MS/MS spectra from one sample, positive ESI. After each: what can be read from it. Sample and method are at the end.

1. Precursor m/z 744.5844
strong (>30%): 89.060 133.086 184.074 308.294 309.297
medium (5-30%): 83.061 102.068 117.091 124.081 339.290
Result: Low-mass fragments fit 133.086 C6H13O3+, 117.091 C6H13O2+, 89.060 C4H9O2+, 83.061 C4H7N2+. Possible markers: 133.086 (polyethylene glycol unit), 89.060 (polyethylene glycol unit). tR 5.9 min.

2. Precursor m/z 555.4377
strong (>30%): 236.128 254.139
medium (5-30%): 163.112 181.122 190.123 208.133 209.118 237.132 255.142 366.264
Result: Ion formula probably C31H59N2O6+. Estimated probability 0.57. tR 5.9 min.
Peak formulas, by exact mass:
  366.264: C21H36NO4+ (C10H23NO2 lost)
  254.139: C13H20NO4+
  236.128: C13H18NO3+
  209.118: C12H17O3+
  208.133: C12H18NO2+
  190.123: C12H16NO+
  181.122: C11H17O2+
  163.112: C11H15O+

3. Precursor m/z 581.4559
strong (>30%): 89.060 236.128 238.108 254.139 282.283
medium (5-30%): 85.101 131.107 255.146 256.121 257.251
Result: Low-mass fragments fit 131.107 C7H15O2+, 89.060 C4H9O2+, 85.101 C6H13+. Possible markers: 89.060 (polyethylene glycol unit). tR 5.9 min.

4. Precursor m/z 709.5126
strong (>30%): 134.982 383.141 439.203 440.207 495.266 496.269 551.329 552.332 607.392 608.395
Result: No confident match or formula. tR 5.9 min.

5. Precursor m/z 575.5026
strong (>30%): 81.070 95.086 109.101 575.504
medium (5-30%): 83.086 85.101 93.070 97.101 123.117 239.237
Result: Ion formula probably C37H67O4+. The call may need more than this one scan. Estimated probability 0.56. tR 6.0 min.
Peak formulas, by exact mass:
  575.504: C37H67O4+ precursor
  239.237: C16H31O+
  123.117: C9H15+
  109.101: C8H13+
  97.101: C7H13+
  95.086: C7H11+
  93.070: C7H9+
  85.101: C6H13+
  83.086: C6H11+
  81.070: C6H9+

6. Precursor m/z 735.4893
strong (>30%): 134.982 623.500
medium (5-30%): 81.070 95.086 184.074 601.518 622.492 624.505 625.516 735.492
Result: Low-mass fragments fit 95.086 C7H11+, 81.070 C6H9+. tR 6.0 min.

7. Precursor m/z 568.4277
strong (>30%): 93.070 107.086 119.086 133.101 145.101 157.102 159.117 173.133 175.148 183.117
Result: Low-mass fragments fit 173.133 C13H17+, 159.117 C12H15+, 157.102 C12H13+, 145.101 C11H13+, 133.101 C10H13+, 119.086 C9H11+, 107.086 C8H11+, 93.070 C7H9+. Tentative formulas, best first: C36H59NO2P+ (score 0.10, explains 95%). tR 6.0 min.

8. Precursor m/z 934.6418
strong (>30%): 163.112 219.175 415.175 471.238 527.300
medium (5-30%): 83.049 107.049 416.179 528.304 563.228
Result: Likely CC(C)(C)c1cc(CCC(=O)OCC(CO)(COC(=O)CCc2cc(C(C)(C)C)c(O)c(C(C)(C)C)c2)COC(=O)CCc2cc(C(C)(C)C)c(O)c(C(C)(C)C)c2)cc(C(C)(C)C)c1O (C56H84O10, [M+NH4]+). Estimated probability 0.75. tR 6.0 min.
Peak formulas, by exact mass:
  527.300: C31H43O7+
  471.238: C27H35O7+
  415.175: C23H27O7+
  219.175: C15H23O+ (*Cc1cc(C(C)(C)C)c(O)c(C(C)(C)C)c1)
  163.112: C11H15O+
  107.049: C7H7O+ hydroxybenzyl
  83.049: C5H7O+
Candidates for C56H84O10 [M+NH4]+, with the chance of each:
  75% CC(C)(C)c1cc(CCC(=O)OCC(CO)(COC(=O)CCc2cc(C(C)(C)C)c(O)c(C(C)(C)C)c2)COC(=O)CCc2cc(C(C)(C)C)c(O)c(C(C)(C)C)c2)cc(C(C)(C)C)c1O
  25% something else

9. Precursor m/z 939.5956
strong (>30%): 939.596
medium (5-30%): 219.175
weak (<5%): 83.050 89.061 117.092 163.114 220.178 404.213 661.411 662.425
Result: C56H84NaO10+; most likely C56H84O10 as [M+Na]+. No structure assigned. Estimated probability 0.75. tR 6.0 min.
Peak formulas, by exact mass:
  939.596: C56H84NaO10+ precursor
  661.411: C41H57O7+
  219.175: C15H23O+
  83.050: C5H7O+
Candidates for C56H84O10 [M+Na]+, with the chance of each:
  50% CC(C)(C)c1cc(CCC(=O)OCC(CO)(COC(=O)CCc2cc(C(C)(C)C)c(O)c(C(C)(C)C)c2)COC(=O)CCc2cc(C(C)(C)C)c(O)c(C(C)(C)C)c2)cc(C(C)(C)C)c1O
  50% something else

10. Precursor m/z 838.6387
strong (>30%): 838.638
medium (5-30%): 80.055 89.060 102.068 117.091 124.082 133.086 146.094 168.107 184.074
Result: Low-mass fragments fit 133.086 C6H13O3+, 117.091 C6H13O2+, 89.060 C4H9O2+. Possible markers: 133.086 (polyethylene glycol unit), 89.060 (polyethylene glycol unit). tR 6.0 min.

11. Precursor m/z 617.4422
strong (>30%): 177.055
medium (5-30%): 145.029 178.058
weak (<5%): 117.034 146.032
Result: Tentatively COc1cc(C=CC(=O)OCC2COC(=O)CCCCCCCCCCCCCCCCCCCCCCCO2)ccc1O or a related isomer (C37H60O7, [M+H]+). Estimated probability 0.51. tR 6.1 min.
Peak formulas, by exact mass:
  177.055: C10H9O3+
  145.029: C9H5O2+
Candidates, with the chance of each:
  32% COc1cc(C=CC(=O)OCC2COC(=O)CCCCCCCCCCCCCCCCCCCCCCCO2)ccc1O as [M+H]+
  9% COc1cc(C=CC(=O)OCCCCCCCCCCCCCCCCCCCCCCCC(=O)OCC(O)CO)ccc1O as [M+H-H2O]+
  59% something else

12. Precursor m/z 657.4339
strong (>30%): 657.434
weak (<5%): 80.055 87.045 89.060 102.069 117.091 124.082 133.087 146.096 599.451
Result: Ion formula probably C37H62NaO8+. Another ion of the same compound would help confirm this. tR 6.1 min.

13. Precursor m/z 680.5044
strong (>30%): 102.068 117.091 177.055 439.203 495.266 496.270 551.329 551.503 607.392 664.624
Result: Low-mass fragments fit 117.091 C6H13O2+. tR 6.1 min.

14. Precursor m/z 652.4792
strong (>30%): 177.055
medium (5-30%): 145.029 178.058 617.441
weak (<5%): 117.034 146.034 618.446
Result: Tentatively COc1cc(C=CC(=O)OCCCCCCCCCCCCCCCCCCCCCCCC(=O)OCC(O)CO)ccc1O or a related isomer (C37H62O8, [M+NH4]+). Estimated probability 0.51. tR 6.1 min.
Peak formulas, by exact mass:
  617.441: C37H61O7+ (H2O + NH3 lost)
  177.055: C10H9O3+
  145.029: C9H5O2+
Candidates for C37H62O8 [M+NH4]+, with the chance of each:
  30% COc1cc(C=CC(=O)OCCCCCCCCCCCCCCCCCCCCCCCC(=O)OCC(O)CO)ccc1O
  9% COc1cc(C=CC(=O)OCC(O)COC(=O)CCCCCCCCCCCCCCCCCCCCCCCO)ccc1O (in silico)
  61% something else

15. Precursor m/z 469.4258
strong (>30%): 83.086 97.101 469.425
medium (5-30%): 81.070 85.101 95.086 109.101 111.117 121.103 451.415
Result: Tentatively the lipid MG 26:1 (C29H56O4, [M+H]+). Estimated probability 0.52. tR 6.1 min.
Peak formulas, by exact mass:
  469.425: C29H57O4+ precursor
  451.415: C29H55O3+ (H2O lost)
  111.117: C8H15+
  109.101: C8H13+
  97.101: C7H13+
  95.086: C7H11+
  85.101: C6H13+
  83.086: C6H11+
  81.070: C6H9+

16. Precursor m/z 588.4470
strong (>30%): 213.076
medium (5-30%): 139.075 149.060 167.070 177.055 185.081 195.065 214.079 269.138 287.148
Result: C32H62NO8+; most likely C32H58O8 as [M+NH4]+. No structure assigned. Estimated probability 0.88. tR 6.1 min.
Peak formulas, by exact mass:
  287.148: C14H23O6+
  269.138: C14H21O5+
  213.076: C10H13O5+
  195.065: C10H11O4+
  185.081: C9H13O4+
  177.055: C10H9O3+
  167.070: C9H11O3+
  149.060: C9H9O2+
  139.075: C8H11O2+
Candidates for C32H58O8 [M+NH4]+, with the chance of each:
  27% tris(2-ethylhexyl) 2-acetyloxypropane-1,2,3-tricarboxylate, CCCCC(CC)COC(=O)CC(CC(=O)OCC(CC)CCCC)(OC(C)=O)C(=O)OCC(CC)CCCC
  73% something else

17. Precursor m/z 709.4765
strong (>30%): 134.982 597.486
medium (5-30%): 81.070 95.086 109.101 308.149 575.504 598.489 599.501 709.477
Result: Tentatively CCCCCC=CCC=CCCCCCCCCCC(=O)OC(COC(=O)CCCCCCCCCCCCC)COP(=O)(O)OC or a related isomer (C38H71O8P, [M+Na]+). Estimated probability 0.52. tR 6.1 min.
Peak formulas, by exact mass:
  709.477: C38H71NaO8P+ precursor
  599.501: C37H68NaO4+ (CH3O4P lost)
  134.982: CH5NaO4P+
  109.101: C8H13+
  95.086: C7H11+
  81.070: C6H9+
Candidates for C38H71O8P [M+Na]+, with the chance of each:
  21% CCCCCC=CCC=CCCCCCCCC(=O)OC(COC(=O)CCCCCCCCCCCCCCC)COP(=O)(O)OC
  4% CCCC=CCC=CCCCCCCCC(=O)OC(COC(=O)CCCCCCCCCCCCCCCCC)COP(=O)(O)OC
  3% CCCCCC=CCC=CCCCCCCCCCC(=O)OC(COC(=O)CCCCCCCCCCCCC)COP(=O)(O)OC
  3% CCCCCCC=CCC=CCCCCCCCC(=O)OC(COC(=O)CCCCCCCCCCCCCC)COP(=O)(O)OC
  69% something else

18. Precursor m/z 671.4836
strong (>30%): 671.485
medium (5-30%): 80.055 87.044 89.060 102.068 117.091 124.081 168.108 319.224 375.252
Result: Ion formula probably C39H68NaO7+. tR 6.1 min.
Peak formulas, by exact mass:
  671.485: C39H68NaO7+ precursor
  319.224: C18H32NaO3+
  117.091: C6H13O2+
  87.044: C4H7O2+

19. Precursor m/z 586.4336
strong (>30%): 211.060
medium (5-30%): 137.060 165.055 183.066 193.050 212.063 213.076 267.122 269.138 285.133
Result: Ion formula probably C32H60NO8+. Estimated probability 0.62. tR 6.1 min.
Peak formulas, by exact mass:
  285.133: C14H21O6+
  269.138: C14H21O5+
  267.122: C14H19O5+
  213.076: C10H13O5+
  211.060: C10H11O5+
  193.050: C10H9O4+
  183.066: C9H11O4+
  165.055: C9H9O3+
  137.060: C8H9O2+

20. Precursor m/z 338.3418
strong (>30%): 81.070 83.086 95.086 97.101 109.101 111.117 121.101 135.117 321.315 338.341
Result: C22H44NO+; most likely C22H43NO as [M+H]+. No structure assigned. Estimated probability 0.98. tR 6.2 min.
Peak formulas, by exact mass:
  338.341: C22H44NO+ precursor
  321.315: C22H41O+ (NH3 lost)
  135.117: C10H15+
  121.101: C9H13+
  111.117: C8H15+
  109.101: C8H13+
  97.101: C7H13+
  95.086: C7H11+
  83.086: C6H11+
  81.070: C6H9+

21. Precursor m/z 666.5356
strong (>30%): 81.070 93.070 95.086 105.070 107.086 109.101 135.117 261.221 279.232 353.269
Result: Low-mass fragments fit 135.117 C10H15+, 109.101 C8H13+, 107.086 C8H11+, 105.070 C8H9+, 95.086 C7H11+, 93.070 C7H9+, 81.070 C6H9+. tR 6.2 min.

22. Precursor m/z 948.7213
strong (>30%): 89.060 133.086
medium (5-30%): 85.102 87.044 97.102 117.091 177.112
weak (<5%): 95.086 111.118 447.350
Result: C48H102NO16+; most likely C48H98O16 as [M+NH4]+. No structure assigned. Estimated probability 0.89. tR 6.2 min.
Peak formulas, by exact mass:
  177.112: C8H17O4+
  133.086: C6H13O3+
  117.091: C6H13O2+
  97.102: C7H13+
  89.060: C4H9O2+
  87.044: C4H7O2+
  85.102: C6H13+
Candidates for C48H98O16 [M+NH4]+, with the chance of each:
  48% CCCCCCCCCCCCCCCCCCOCCOCCOCCOCCOCCOCCOCCOCCOCCOCCOCCOCCOCCOCCOCCO
  52% something else

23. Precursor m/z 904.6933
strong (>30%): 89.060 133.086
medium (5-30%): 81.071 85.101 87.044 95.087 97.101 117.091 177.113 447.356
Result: C46H98NO15+; most likely C46H94O15 as [M+NH4]+. No structure assigned. Estimated probability 0.86. tR 6.2 min.
Peak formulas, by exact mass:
  177.113: C8H17O4+
  133.086: C6H13O3+
  117.091: C6H13O2+
  97.101: C7H13+
  89.060: C4H9O2+
  87.044: C4H7O2+
  85.101: C6H13+
  81.071: C6H9+
Candidates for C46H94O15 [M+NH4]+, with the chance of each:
  48% CCCCCCCCCCCCCCCCCCOCCOCCOCCOCCOCCOCCOCCOCCOCCOCCOCCOCCOCCOCCO
  52% something else

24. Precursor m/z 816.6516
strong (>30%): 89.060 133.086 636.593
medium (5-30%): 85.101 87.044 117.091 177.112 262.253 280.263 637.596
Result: C46H90NO10+; most likely C46H89NO10 as [M+H]+. No structure assigned. A better scan would help confirm this. Estimated probability 0.74. tR 6.2 min.
Peak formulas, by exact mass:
  636.593: C40H78NO4+ (C6H12O6 lost)
  280.263: C18H34NO+
  262.253: C18H32N+
  117.091: C6H13O2+
  87.044: C4H7O2+
  85.101: C6H13+

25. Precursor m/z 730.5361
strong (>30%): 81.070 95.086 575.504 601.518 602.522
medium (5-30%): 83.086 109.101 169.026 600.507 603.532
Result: Ion formula probably C40H77NO8P+. A better scan would help confirm this. Estimated probability 0.73. tR 6.2 min.
Peak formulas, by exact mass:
  601.518: C39H69O4+ (CH8NO4P lost)
  575.504: C37H67O4+ (C3H10NO4P lost)
  169.026: C4H10O5P+
  109.101: C8H13+
  95.086: C7H11+
  83.086: C6H11+
  81.070: C6H9+

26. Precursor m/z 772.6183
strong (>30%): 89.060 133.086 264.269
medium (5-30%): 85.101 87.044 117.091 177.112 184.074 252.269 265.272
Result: Ion formula probably C40H86NO12+. A better scan would help confirm this. Estimated probability 0.65. tR 6.2 min.
Peak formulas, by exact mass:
  264.269: C18H34N+
  252.269: C17H34N+
  184.074: C9H12O4+•
  177.112: C8H17O4+
  133.086: C6H13O3+
  117.091: C6H13O2+
  89.060: C4H9O2+
  87.044: C4H7O2+
  85.101: C6H13+

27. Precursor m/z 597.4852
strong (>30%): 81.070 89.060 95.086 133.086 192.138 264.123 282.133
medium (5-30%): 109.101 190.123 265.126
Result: Ion formula probably C39H65O4+. A better scan would help confirm this. Much of the strong signal is not assigned to this ion. tR 6.2 min.

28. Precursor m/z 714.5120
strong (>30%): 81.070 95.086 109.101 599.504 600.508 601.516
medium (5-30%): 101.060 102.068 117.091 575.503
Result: Ion formula probably C39H73NO8P+. Estimated probability 0.83. tR 6.2 min.
Peak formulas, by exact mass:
  575.503: C37H67O4+ (C2H6NO4P lost)
  117.091: C6H13O2+
  109.101: C8H13+
  101.060: C5H9O2+
  95.086: C7H11+
  81.070: C6H9+

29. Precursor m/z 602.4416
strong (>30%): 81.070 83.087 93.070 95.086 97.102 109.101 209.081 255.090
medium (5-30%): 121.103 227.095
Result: Ion formula probably C36H60NO6+. Another ion of the same compound would help confirm this. Estimated probability 0.67. tR 6.2 min.
Peak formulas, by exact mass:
  255.090: C15H13NO3+•
  227.095: C14H13NO2+•
  209.081: C11H13O4+
  109.101: C8H13+
  97.102: C7H13+
  95.086: C7H11+
  93.070: C7H9+
  83.087: C6H11+
  81.070: C6H9+

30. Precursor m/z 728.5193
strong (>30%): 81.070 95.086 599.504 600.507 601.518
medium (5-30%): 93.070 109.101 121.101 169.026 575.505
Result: Likely CCCCCC=CCC=CCCCCCCCC(=O)OCC(COP(=O)(O)OC)OC(=O)CCCCCCCC=CCC=CCCCCC or a close isomer (C40H71O8P, [M+NH4]+). Estimated probability 0.71. tR 6.2 min.
Peak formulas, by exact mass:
  601.518: C39H69O4+ (CH6NO4P lost)
  599.504: C39H67O4+ (CH8NO4P lost)
  575.505: C37H67O4+ (C3H8NO4P lost)
  169.026: C4H10O5P+
  121.101: C9H13+
  109.101: C8H13+
  95.086: C7H11+
  93.070: C7H9+
  81.070: C6H9+
Candidates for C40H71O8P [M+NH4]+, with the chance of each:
  71% CCCCCC=CCC=CCCCCCCCC(=O)OCC(COP(=O)(O)OC)OC(=O)CCCCCCCC=CCC=CCCCCC
  3% CCC=CCC=CCC=CCCCCCCCCCC(=O)OC(COC(=O)CCCCCCCC=CCCCCCC)COP(=O)(O)OC
  26% something else

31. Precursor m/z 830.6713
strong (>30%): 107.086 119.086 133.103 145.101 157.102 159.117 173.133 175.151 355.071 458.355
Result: Low-mass fragments fit 173.133 C13H17+, 159.117 C12H15+, 157.102 C12H13+, 145.101 C11H13+, 119.086 C9H11+, 107.086 C8H11+. tR 6.2 min.

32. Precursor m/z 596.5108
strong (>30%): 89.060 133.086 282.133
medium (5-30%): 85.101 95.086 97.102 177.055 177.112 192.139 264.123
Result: Composition C32H70NO8+; not identified further. A better scan would help confirm this. Estimated probability 0.97. tR 6.3 min.
Peak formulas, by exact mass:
  192.139: C12H18NO+
  97.102: C7H13+
  95.086: C7H11+
  85.101: C6H13+

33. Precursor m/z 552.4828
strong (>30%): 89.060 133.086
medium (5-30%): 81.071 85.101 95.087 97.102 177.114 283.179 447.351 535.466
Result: Tentatively CCCCCCCCCCCCCCCCCCOCCOCCOCCOCCOCCOCCO or a related isomer (C30H62O7, [M+NH4]+). Likely class: Organooxygen compounds. Estimated probability 0.55. tR 6.3 min.
Peak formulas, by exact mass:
  97.102: C7H13+
  85.101: C6H13+
  81.071: C6H9+
Candidates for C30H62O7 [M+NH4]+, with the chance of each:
  55% CCCCCCCCCCCCCCCCCCOCCOCCOCCOCCOCCOCCO
  45% something else

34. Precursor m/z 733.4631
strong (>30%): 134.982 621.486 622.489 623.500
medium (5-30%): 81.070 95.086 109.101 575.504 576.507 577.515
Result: Low-mass fragments fit 109.101 C8H13+, 95.086 C7H11+, 81.070 C6H9+. tR 6.3 min.

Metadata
Source: Zea mays with Bacillus subtilis
Acquired on: Q-Exactive
Preparation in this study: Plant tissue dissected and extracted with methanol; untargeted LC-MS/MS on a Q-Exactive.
Treatment: Bacillus subtilis inoculation
Extract: methanol
Material: corn plant tissue
Title: Corn-Bacillus Interaction V
MassIVE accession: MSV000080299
